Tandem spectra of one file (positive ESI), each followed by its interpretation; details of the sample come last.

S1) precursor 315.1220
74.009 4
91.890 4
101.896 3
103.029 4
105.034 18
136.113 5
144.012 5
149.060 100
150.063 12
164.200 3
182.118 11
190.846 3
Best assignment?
[M+H]+ of C18H18O5, probably Diethylene glycol dibenzoate, O=C(OCCOCCOC(=O)c1ccccc1)c1ccccc1. This scan alone may not settle the call. (p = 0.78). RT = 5.0 min.
Peaks: 149.060 C9H9O2+; 105.034 C7H5O+ benzoyl
Candidates for C18H18O5 [M+H]+, with the chance of each: Diethylene glycol dibenzoate, O=C(OCCOCCOC(=O)c1ccccc1)c1ccccc1 0.78; other 0.22

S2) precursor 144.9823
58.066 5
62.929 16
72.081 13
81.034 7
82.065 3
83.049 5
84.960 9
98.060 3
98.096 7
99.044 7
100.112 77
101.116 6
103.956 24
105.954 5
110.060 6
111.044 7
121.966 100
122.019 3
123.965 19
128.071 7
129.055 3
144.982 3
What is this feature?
Likely inorganic or metal-containing ion. This scan alone may not settle the call. (p = 0.78). RT = 5.1 min

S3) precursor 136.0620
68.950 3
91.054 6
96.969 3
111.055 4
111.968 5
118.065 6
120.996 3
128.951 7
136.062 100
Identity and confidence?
Best ion formula, uncertain: C5H6N5+. This scan alone may not settle the call. RT = 5.1 min

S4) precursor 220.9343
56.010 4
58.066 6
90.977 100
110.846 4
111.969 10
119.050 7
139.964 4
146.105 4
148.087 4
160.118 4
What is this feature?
Likely inorganic or metal-containing ion. (p = 0.80). RT = 5.1 min

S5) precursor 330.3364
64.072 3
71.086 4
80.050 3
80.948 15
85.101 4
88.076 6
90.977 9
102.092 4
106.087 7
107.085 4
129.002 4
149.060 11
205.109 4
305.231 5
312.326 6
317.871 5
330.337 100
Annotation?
Ion formula C20H44NO2+; adduct and structure open. RT = 5.1 min

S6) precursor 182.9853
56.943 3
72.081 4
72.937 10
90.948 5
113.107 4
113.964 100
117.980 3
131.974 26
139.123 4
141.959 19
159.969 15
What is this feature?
Likely inorganic or metal-containing ion. (p = 0.80). RT = 5.1 min

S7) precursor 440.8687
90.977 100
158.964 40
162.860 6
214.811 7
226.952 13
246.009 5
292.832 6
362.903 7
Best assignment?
Likely inorganic or metal-containing ion. (p = 0.80). RT = 5.1 min

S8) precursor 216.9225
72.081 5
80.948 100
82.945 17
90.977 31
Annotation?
Probably not a sample metabolite as such: salt cluster ion, C2O2ClF3Na3+. (p = 0.97). RT = 5.1 min

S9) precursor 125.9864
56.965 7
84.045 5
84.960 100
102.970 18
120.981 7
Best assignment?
Probably not a sample metabolite as such: calcium adduct ion, CaC3H4NO2+. (p = 0.65). RT = 5.2 min

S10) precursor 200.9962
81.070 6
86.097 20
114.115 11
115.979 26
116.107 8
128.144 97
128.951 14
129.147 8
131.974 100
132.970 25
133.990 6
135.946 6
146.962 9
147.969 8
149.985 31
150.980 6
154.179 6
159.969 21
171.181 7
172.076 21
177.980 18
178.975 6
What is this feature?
Likely inorganic or metal-containing ion. (p = 0.80). RT = 5.2 min

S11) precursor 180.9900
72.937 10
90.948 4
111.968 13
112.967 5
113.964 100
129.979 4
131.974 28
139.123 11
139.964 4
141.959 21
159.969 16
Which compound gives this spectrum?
Likely inorganic or metal-containing ion. (p = 0.80). RT = 5.2 min

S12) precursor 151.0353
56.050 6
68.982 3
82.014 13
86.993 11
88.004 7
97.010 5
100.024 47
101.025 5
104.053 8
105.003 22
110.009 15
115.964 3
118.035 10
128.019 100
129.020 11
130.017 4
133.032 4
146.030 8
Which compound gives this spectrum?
Probably not a sample metabolite as such: magnesium adduct ion, MgC5H7N2O2+. (p = 0.79). RT = 5.2 min

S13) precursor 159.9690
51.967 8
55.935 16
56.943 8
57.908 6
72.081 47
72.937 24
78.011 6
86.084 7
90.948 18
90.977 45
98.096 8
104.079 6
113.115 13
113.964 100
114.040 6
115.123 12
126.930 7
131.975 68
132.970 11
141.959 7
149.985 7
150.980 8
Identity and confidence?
Likely inorganic or metal-containing ion. (p = 0.80). RT = 5.2 min

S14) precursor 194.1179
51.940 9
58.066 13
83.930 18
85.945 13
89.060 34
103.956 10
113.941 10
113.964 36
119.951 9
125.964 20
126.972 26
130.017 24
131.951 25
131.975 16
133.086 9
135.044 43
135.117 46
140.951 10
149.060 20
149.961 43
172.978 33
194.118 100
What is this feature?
Best ion formula, uncertain: C11H16NO2+. This scan alone may not settle the call. RT = 5.2 min

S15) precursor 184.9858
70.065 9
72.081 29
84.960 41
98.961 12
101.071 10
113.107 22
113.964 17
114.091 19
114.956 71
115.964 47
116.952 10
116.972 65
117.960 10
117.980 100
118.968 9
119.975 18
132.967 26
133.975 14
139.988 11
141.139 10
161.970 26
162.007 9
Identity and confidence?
Likely inorganic or metal-containing ion. This scan alone may not settle the call. (p = 0.78). RT = 5.3 min

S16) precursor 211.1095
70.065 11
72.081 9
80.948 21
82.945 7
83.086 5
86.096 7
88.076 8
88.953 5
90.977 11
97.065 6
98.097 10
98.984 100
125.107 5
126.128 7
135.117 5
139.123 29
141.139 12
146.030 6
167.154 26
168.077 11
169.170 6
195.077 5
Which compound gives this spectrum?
By mass alone: 139.123 C8H15N2+, 135.117 C10H15+, 98.097 C6H12N+, 97.065 C6H9O+, 88.076 C4H10NO+, 86.096 C5H12N+, 83.086 C6H11+, 72.081 C4H10N+, 70.065 C4H8N+. No formula scored well. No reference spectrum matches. RT = 5.3 min

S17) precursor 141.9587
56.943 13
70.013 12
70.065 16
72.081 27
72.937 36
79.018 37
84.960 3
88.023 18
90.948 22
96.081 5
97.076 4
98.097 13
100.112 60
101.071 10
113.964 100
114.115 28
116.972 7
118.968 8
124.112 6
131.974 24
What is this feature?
Likely inorganic or metal-containing ion. This scan alone may not settle the call. (p = 0.78). RT = 5.4 min

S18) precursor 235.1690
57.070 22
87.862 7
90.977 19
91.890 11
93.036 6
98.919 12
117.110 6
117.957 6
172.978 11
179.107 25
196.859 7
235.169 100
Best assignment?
[M+H]+ of C15H22O2, probably 3,5-Ditert-butyl-4-hydroxybenzaldehyde, CC(C)(C)c1cc(C=O)cc(C(C)(C)C)c1O. RT = 5.4 min

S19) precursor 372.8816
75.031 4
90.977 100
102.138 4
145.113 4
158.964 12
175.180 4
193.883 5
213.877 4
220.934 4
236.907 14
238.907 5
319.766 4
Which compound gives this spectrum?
Likely inorganic or metal-containing ion. (p = 0.80). RT = 5.4 min

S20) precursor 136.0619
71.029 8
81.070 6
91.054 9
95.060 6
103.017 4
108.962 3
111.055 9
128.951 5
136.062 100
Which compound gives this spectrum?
Best ion formula, uncertain: C5H6N5+. This scan alone may not settle the call. RT = 5.4 min

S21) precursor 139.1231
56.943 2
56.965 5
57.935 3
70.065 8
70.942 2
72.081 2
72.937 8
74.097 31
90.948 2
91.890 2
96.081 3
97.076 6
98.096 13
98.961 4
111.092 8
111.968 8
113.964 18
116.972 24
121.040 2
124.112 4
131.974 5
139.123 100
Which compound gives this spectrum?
Best ion formula, uncertain: C8H15N2+. This spectrum alone may not be enough to confirm it. RT = 5.5 min

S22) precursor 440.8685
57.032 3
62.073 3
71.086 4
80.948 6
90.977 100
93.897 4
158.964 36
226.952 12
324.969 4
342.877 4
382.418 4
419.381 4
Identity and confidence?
Likely inorganic or metal-containing ion. (p = 0.80). RT = 5.5 min

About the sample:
Species: Bacteroides salanitronis
Mass spectrometer: Q Exactive
Preparation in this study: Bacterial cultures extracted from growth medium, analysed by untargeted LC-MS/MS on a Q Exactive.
Treatment: bile acids added
Strain: G000190575 | Phocaeicola salanitronis DSM 18170
Time: 0 h
Material: bacterial culture
Data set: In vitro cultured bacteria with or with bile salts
